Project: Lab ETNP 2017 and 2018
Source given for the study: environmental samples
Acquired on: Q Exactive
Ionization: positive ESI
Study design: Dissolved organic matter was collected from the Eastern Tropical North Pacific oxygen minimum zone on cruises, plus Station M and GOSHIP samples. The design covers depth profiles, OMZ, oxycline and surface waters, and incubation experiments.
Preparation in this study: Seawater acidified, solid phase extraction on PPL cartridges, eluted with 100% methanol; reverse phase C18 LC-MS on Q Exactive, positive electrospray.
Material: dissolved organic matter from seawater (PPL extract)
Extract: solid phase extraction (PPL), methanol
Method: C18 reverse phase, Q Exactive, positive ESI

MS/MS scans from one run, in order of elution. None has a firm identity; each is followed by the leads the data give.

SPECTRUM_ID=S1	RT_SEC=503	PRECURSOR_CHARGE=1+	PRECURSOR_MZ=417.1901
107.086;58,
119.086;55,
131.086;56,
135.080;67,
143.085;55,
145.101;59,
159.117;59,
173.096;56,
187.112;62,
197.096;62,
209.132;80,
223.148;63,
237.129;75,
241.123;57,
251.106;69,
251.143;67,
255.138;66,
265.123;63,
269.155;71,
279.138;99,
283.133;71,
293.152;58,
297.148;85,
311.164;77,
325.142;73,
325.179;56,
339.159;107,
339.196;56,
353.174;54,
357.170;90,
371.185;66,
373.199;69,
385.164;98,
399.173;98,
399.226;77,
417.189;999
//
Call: Tentative composition C23H29O7+. (p = 0.88).
Fragment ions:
- 107.086 C8H11+
- 119.086 C9H11+
- 131.086 C10H11+
- 135.080 C9H11O+
- 143.085 C11H11+
- 145.101 C11H13+
- 159.117 C12H15+
- 173.096 C12H13O+
- 187.112 C13H15O+
- 197.096 C14H13O+
- 209.132 C16H17+
- 223.148 C17H19+
- 241.123 C16H17O2+
- 251.106 C17H15O2+
- 251.143 C18H19O+
- 255.138 C17H19O2+
- 279.138 C19H19O2+
- 283.133 C18H19O3+
- 297.148 C19H21O3+
- 311.164 C20H23O3+
- 339.159 C21H23O4+ (C2H6O3 lost)
- 339.196 C22H27O3+ (CH2O4 lost)
- 353.174 C22H25O4+ (CH2O2 + H2O lost)
- 357.170 C21H25O5+ (C2H4O2 lost)
- 371.185 C22H27O5+ (CH2O2 lost)
- 385.164 C22H25O6+ (CH4O lost)
- 417.189 C23H29O7+ precursor

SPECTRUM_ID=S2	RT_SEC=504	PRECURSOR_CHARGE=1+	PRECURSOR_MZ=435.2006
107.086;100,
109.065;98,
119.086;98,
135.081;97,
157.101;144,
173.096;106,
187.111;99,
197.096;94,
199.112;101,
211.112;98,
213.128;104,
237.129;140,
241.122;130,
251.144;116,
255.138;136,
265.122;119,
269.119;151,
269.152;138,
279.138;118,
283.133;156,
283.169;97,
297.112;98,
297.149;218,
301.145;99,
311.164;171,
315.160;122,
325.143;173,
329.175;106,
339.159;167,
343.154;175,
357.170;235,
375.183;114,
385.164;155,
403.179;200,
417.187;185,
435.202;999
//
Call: Tentative composition C23H31O8+. Class: Prenol lipids. (p = 0.87).
Fragment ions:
- 107.086 C8H11+
- 109.065 C7H9O+
- 119.086 C9H11+
- 135.081 C9H11O+
- 157.101 C12H13+
- 173.096 C12H13O+
- 187.111 C13H15O+
- 197.096 C14H13O+
- 199.112 C14H15O+
- 211.112 C15H15O+
- 213.128 C15H17O+
- 241.122 C16H17O2+
- 251.144 C18H19O+
- 255.138 C17H19O2+
- 283.133 C18H19O3+
- 283.169 C19H23O2+
- 297.149 C19H21O3+
- 311.164 C20H23O3+
- 315.160 C19H23O4+
- 325.143 C20H21O4+
- 329.175 C20H25O4+
- 339.159 C21H23O4+ (C2H8O4 lost)
- 343.154 C20H23O5+ (C3H8O3 lost)
- 357.170 C21H25O5+ (C2H6O3 lost)
- 385.164 C22H25O6+ (CH6O2 lost)
- 435.202 C23H31O8+ precursor

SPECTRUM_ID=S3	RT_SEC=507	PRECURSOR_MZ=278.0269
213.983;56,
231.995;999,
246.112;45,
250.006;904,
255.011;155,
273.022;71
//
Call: Reads as metal adduct ion. (p = 0.59)

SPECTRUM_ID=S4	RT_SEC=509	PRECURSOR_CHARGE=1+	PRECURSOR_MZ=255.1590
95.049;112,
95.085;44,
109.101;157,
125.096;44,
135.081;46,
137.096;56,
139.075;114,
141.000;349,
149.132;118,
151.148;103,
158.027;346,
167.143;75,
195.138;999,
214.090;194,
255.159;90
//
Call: C14H23O4+; most likely C14H22O4 as [M+H]+. No structure assigned. (p = 0.88).
Fragment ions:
- 95.049 C6H7O+
- 95.085 C7H11+
- 109.101 C8H13+
- 125.096 C8H13O+
- 135.081 C9H11O+
- 137.096 C9H13O+
- 139.075 C8H11O2+
- 149.132 C11H17+
- 151.148 C11H19+
- 167.143 C11H19O+ (C3H4O3 lost)
- 195.138 C12H19O2+ (C2H4O2 lost)
- 255.159 C14H23O4+ precursor

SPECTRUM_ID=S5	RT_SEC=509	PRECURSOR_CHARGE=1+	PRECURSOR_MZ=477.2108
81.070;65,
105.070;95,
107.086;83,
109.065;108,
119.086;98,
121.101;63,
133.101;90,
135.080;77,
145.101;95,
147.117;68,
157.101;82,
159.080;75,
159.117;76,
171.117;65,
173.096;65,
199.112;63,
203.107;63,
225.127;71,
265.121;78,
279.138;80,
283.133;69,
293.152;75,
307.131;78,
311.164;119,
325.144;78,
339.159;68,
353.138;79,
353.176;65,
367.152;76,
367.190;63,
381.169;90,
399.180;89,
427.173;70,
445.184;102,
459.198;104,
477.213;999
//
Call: Tentative composition C25H33O9+. This scan alone may not settle the call. (p = 0.69).
Fragment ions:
- 81.070 C6H9+
- 105.070 C8H9+
- 107.086 C8H11+
- 109.065 C7H9O+
- 119.086 C9H11+
- 121.101 C9H13+
- 133.101 C10H13+
- 135.080 C9H11O+
- 145.101 C11H13+
- 147.117 C11H15+
- 157.101 C12H13+
- 159.080 C11H11O+
- 159.117 C12H15+
- 171.117 C13H15+
- 173.096 C12H13O+
- 199.112 C14H15O+
- 203.107 C13H15O2+
- 225.127 C16H17O+
- 265.121 C18H17O2+
- 279.138 C19H19O2+
- 283.133 C18H19O3+
- 311.164 C20H23O3+
- 325.144 C20H21O4+
- 339.159 C21H23O4+
- 367.190 C23H27O4+
- 381.169 C23H25O5+ (C2H8O4 lost)
- 399.180 C23H27O6+ (C2H6O3 lost)
- 477.213 C25H33O9+ precursor

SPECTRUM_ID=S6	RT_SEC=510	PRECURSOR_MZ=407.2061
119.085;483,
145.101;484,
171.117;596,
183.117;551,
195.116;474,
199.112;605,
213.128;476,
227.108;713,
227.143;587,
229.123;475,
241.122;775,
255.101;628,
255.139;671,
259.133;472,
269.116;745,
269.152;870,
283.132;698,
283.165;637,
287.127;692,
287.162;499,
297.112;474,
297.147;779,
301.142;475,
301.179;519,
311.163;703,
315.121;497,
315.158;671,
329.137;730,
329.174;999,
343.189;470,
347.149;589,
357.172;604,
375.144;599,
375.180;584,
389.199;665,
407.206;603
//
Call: C22H31O7+; most likely C22H30O7 as [M+H]+. No structure assigned.

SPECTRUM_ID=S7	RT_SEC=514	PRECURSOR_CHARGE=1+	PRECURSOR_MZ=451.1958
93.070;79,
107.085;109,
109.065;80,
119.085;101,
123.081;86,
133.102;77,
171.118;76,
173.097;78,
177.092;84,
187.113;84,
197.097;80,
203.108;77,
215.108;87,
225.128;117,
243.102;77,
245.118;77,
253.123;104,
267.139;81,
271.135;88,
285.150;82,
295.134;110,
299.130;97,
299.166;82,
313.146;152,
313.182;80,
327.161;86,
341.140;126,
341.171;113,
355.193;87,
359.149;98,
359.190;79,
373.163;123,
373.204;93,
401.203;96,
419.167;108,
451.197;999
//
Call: Tentative composition C23H31O9+.

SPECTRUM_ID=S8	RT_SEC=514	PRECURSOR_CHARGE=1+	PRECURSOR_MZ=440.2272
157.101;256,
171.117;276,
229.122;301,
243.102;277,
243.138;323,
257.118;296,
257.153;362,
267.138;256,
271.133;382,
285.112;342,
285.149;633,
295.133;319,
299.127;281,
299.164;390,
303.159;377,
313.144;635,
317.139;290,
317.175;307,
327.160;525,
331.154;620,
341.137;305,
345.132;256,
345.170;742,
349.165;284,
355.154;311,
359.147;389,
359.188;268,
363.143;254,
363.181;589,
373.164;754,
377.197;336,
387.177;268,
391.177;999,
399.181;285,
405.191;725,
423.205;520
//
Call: C22H34NO8+; most likely C22H30O8 as [M+NH4]+. No structure assigned. (p = 0.97).
Fragment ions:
- 157.101 C12H13+
- 171.117 C13H15+
- 229.122 C15H17O2+
- 243.138 C16H19O2+
- 257.153 C17H21O2+
- 295.133 C19H19O3+
- 299.164 C19H23O3+
- 303.159 C18H23O4+
- 313.144 C19H21O4+
- 317.175 C19H25O4+
- 327.160 C20H23O4+
- 331.154 C19H23O5+
- 345.170 C20H25O5+ (C2H9NO3 lost)
- 349.165 C19H25O6+ (C3H9NO2 lost)
- 355.154 C21H23O5+ (CH11NO3 lost)
- 363.181 C20H27O6+ (C2H7NO2 lost)
- 373.164 C21H25O6+ (CH9NO2 lost)
- 405.191 C22H29O7+ (H2O + NH3 lost)

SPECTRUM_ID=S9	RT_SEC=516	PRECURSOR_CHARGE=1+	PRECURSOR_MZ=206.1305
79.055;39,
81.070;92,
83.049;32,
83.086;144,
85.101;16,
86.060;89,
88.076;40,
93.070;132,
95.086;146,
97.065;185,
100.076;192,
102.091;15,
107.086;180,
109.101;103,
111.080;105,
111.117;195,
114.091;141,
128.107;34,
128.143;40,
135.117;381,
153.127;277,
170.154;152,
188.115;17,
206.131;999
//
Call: Tentative composition C10H21ClNO+. (p = 0.80).
Fragment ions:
- 79.055 C6H7+
- 81.070 C6H9+
- 83.049 C5H7O+
- 83.086 C6H11+
- 85.101 C6H13+
- 86.060 C4H8NO+
- 88.076 C4H10NO+
- 93.070 C7H9+
- 95.086 C7H11+
- 97.065 C6H9O+
- 100.076 C5H10NO+
- 102.091 C5H12NO+
- 107.086 C8H11+ (C2H10ClNO lost)
- 109.101 C8H13+ (C2H8ClNO lost)
- 111.080 C7H11O+ (C3H10ClN lost)
- 111.117 C8H15+ (C2H6ClNO lost)
- 114.091 C6H12NO+ (C4H9Cl lost)
- 128.107 C7H14NO+ (C3H7Cl lost)
- 128.143 C8H18N+ (C2H3ClO lost)
- 170.154 C10H20NO+ (HCl lost)
- 206.131 C10H21ClNO+ precursor

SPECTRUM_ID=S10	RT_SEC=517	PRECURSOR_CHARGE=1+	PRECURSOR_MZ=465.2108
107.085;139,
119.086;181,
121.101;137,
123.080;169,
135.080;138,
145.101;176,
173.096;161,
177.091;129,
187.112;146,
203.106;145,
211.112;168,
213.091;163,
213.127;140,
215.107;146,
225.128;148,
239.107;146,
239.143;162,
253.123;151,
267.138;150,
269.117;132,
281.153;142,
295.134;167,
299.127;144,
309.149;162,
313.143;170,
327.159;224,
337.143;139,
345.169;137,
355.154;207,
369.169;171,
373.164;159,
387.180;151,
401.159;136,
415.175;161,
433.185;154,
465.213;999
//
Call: Tentative composition C24H33O9+. This scan alone may not settle the call. (p = 0.85).
Candidates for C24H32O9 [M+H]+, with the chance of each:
- Renillafoulin A, CC(=O)OC1CCC(C)=CC2OC(=O)C(C)C2(O)C(OC(C)=O)C2C(C)(O)C(=O)C=CC12C 5%
- CC(=O)OC1CCC(C)=CC2OC(=O)C3(C)OC23C(O)C2C3(C)OC3CC(OC(C)=O)C12C 4%
- CC(=O)OCC1=CC2OC(=O)C(C)C2(O)C(O)C2C(C)C(=O)C=CC2(C)C(OC(C)=O)CC1 3%
- none of these 88%
Fragment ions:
- 107.085 C8H11+
- 119.086 C9H11+
- 121.101 C9H13+
- 123.080 C8H11O+
- 135.080 C9H11O+
- 145.101 C11H13+
- 173.096 C12H13O+
- 177.091 C11H13O2+
- 187.112 C13H15O+
- 203.106 C13H15O2+
- 211.112 C15H15O+
- 213.091 C14H13O2+
- 213.127 C15H17O+
- 215.107 C14H15O2+
- 225.128 C16H17O+
- 239.107 C16H15O2+
- 239.143 C17H19O+
- 253.123 C17H17O2+
- 267.138 C18H19O2+
- 269.117 C17H17O3+
- 281.153 C19H21O2+
- 313.143 C19H21O4+
- 327.159 C20H23O4+
- 337.143 C21H21O4+
- 345.169 C20H25O5+
- 355.154 C21H23O5+
- 369.169 C22H25O5+ (C2H8O4 lost)
- 373.164 C21H25O6+ (C3H8O3 lost)
- 387.180 C22H27O6+ (C2H6O3 lost)
- 401.159 C22H25O7+ (C2H8O2 lost)
- 415.175 C23H27O7+ (CH6O2 lost)
- 433.185 C23H29O8+ (CH4O lost)
- 465.213 C24H33O9+ precursor

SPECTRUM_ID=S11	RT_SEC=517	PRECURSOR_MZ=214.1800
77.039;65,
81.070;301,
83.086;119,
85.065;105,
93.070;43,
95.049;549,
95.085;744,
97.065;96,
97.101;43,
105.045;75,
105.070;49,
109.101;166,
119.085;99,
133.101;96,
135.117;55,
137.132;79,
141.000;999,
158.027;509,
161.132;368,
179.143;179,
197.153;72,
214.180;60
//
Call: The ion is C12H24NO2+. (p = 0.91).
Fragment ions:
- 77.039 C6H5+
- 81.070 C6H9+
- 83.086 C6H11+
- 85.065 C5H9O+
- 93.070 C7H9+
- 95.049 C6H7O+
- 95.085 C7H11+
- 97.065 C6H9O+
- 97.101 C7H13+
- 105.070 C8H9+
- 109.101 C8H13+
- 119.085 C9H11+ (C3H13NO2 lost)
- 133.101 C10H13+ (C2H11NO2 lost)
- 135.117 C10H15+ (C2H9NO2 lost)
- 137.132 C10H17+ (C2H7NO2 lost)
- 161.132 C12H17+ (2 H2O + NH3 lost)
- 179.143 C12H19O+ (H2O + NH3 lost)
- 197.153 C12H21O2+ (NH3 lost)
- 214.180 C12H24NO2+ precursor

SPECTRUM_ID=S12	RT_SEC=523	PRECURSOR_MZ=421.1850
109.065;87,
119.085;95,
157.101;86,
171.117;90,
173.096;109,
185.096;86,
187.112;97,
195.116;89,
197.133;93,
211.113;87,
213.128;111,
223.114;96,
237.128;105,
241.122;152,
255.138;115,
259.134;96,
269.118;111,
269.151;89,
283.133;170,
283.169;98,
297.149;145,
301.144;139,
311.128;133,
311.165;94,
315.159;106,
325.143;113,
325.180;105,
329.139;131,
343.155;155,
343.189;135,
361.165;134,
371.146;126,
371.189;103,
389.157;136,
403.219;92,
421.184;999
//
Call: C22H29O8+; most likely C22H28O8 as [M+H]+. No structure assigned. (p = 0.87).
Fragment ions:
- 109.065 C7H9O+
- 119.085 C9H11+
- 157.101 C12H13+
- 171.117 C13H15+
- 173.096 C12H13O+
- 185.096 C13H13O+
- 187.112 C13H15O+
- 195.116 C15H15+
- 197.133 C15H17+
- 211.113 C15H15O+
- 213.128 C15H17O+
- 237.128 C17H17O+
- 241.122 C16H17O2+
- 255.138 C17H19O2+
- 259.134 C16H19O3+
- 269.118 C17H17O3+
- 283.133 C18H19O3+
- 283.169 C19H23O2+
- 297.149 C19H21O3+
- 301.144 C18H21O4+
- 311.128 C19H19O4+
- 311.165 C20H23O3+
- 315.159 C19H23O4+
- 325.143 C20H21O4+ (C2H8O4 lost)
- 325.180 C21H25O3+ (CH4O5 lost)
- 329.139 C19H21O5+ (C3H8O3 lost)
- 343.155 C20H23O5+ (C2H6O3 lost)
- 361.165 C20H25O6+ (C2H4O2 lost)
- 421.184 C22H29O8+ precursor

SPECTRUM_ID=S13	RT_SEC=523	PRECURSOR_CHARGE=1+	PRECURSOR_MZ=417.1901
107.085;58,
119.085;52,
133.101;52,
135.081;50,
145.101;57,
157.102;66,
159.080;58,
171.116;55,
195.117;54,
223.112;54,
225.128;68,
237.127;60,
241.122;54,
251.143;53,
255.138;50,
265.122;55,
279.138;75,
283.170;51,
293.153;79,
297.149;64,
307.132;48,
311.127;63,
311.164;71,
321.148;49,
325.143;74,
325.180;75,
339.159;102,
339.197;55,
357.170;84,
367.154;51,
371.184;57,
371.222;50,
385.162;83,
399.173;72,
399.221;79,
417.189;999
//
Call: Tentative composition C23H29O7+. (p = 0.84).
Fragment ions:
- 107.085 C8H11+
- 119.085 C9H11+
- 133.101 C10H13+
- 135.081 C9H11O+
- 145.101 C11H13+
- 157.102 C12H13+
- 159.080 C11H11O+
- 171.116 C13H15+
- 195.117 C15H15+
- 223.112 C16H15O+
- 225.128 C16H17O+
- 237.127 C17H17O+
- 241.122 C16H17O2+
- 251.143 C18H19O+
- 255.138 C17H19O2+
- 265.122 C18H17O2+
- 279.138 C19H19O2+
- 283.170 C19H23O2+
- 293.153 C20H21O2+
- 297.149 C19H21O3+
- 307.132 C20H19O3+
- 311.127 C19H19O4+
- 311.164 C20H23O3+
- 321.148 C21H21O3+ (C2H8O4 lost)
- 325.143 C20H21O4+ (C3H8O3 lost)
- 325.180 C21H25O3+ (C2H4O4 lost)
- 339.159 C21H23O4+ (C2H6O3 lost)
- 357.170 C21H25O5+ (C2H4O2 lost)
- 367.154 C22H23O5+ (CH6O2 lost)
- 371.184 C22H27O5+ (CH2O2 lost)
- 417.189 C23H29O7+ precursor

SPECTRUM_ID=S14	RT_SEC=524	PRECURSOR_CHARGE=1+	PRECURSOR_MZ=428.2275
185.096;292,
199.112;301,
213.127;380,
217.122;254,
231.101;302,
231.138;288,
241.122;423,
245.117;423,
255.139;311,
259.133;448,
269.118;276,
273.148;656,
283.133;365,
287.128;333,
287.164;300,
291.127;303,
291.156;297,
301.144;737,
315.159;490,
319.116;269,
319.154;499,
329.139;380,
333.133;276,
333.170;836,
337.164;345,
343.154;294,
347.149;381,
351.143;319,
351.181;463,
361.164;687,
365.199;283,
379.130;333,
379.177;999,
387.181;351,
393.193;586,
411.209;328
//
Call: C21H34NO8+; most likely C21H30O8 as [M+NH4]+. No structure assigned. (p = 0.98).
Fragment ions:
- 185.096 C13H13O+
- 199.112 C14H15O+
- 213.127 C15H17O+
- 217.122 C14H17O2+
- 231.101 C14H15O3+
- 231.138 C15H19O2+
- 283.133 C18H19O3+
- 287.164 C18H23O3+
- 301.144 C18H21O4+
- 315.159 C19H23O4+
- 319.154 C18H23O5+
- 329.139 C19H21O5+ (C2H13NO3 lost)
- 333.133 C18H21O6+ (C3H13NO2 lost)
- 333.170 C19H25O5+ (C2H9NO3 lost)
- 337.164 C18H25O6+ (C3H9NO2 lost)
- 343.154 C20H23O5+ (CH11NO3 lost)
- 347.149 C19H23O6+ (C2H11NO2 lost)
- 351.143 C18H23O7+ (C3H11NO lost)
- 351.181 C19H27O6+ (C2H7NO2 lost)
- 361.164 C20H25O6+ (CH9NO2 lost)

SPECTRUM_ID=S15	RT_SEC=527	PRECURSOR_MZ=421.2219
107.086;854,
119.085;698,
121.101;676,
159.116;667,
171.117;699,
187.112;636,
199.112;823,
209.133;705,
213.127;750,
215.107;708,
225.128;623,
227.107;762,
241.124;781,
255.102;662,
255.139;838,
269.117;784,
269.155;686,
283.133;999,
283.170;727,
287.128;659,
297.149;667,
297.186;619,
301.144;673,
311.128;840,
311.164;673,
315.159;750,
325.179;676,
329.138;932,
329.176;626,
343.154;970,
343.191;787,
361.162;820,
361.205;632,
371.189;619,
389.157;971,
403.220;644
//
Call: Tentative composition C23H33O7+. (p = 0.89).
Fragment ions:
- 107.086 C8H11+
- 119.085 C9H11+
- 121.101 C9H13+
- 159.116 C12H15+
- 171.117 C13H15+
- 187.112 C13H15O+
- 199.112 C14H15O+
- 209.133 C16H17+
- 213.127 C15H17O+
- 215.107 C14H15O2+
- 227.107 C15H15O2+
- 255.139 C17H19O2+
- 269.155 C18H21O2+
- 283.170 C19H23O2+
- 287.128 C17H19O4+
- 301.144 C18H21O4+
- 311.164 C20H23O3+
- 315.159 C19H23O4+
- 325.179 C21H25O3+ (C2H8O4 lost)
- 329.176 C20H25O4+ (C3H8O3 lost)
- 343.154 C20H23O5+ (C3H10O2 lost)
- 343.191 C21H27O4+ (C2H6O3 lost)

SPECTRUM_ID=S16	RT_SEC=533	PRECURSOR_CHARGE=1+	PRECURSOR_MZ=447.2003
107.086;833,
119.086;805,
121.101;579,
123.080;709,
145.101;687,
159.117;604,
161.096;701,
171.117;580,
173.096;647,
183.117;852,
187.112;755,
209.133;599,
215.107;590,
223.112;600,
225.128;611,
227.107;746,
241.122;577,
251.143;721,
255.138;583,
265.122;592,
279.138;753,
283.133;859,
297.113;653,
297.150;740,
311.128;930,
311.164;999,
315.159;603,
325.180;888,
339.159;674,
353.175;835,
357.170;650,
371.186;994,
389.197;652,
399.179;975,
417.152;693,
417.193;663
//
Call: The ion is C24H31O8+. This scan alone may not settle the call. (p = 0.91).
Fragment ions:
- 107.086 C8H11+
- 119.086 C9H11+
- 121.101 C9H13+
- 123.080 C8H11O+
- 145.101 C11H13+
- 159.117 C12H15+
- 161.096 C11H13O+
- 171.117 C13H15+
- 173.096 C12H13O+
- 183.117 C14H15+
- 187.112 C13H15O+
- 209.133 C16H17+
- 215.107 C14H15O2+
- 223.112 C16H15O+
- 225.128 C16H17O+
- 227.107 C15H15O2+
- 241.122 C16H17O2+
- 251.143 C18H19O+
- 255.138 C17H19O2+
- 265.122 C18H17O2+
- 279.138 C19H19O2+
- 283.133 C18H19O3+
- 311.128 C19H19O4+
- 311.164 C20H23O3+
- 315.159 C19H23O4+
- 325.180 C21H25O3+
- 339.159 C21H23O4+
- 353.175 C22H25O4+ (C2H6O4 lost)
- 357.170 C21H25O5+ (C3H6O3 lost)
- 371.186 C22H27O5+ (C2H4O3 lost)
- 389.197 C22H29O6+ (C2H2O2 lost)
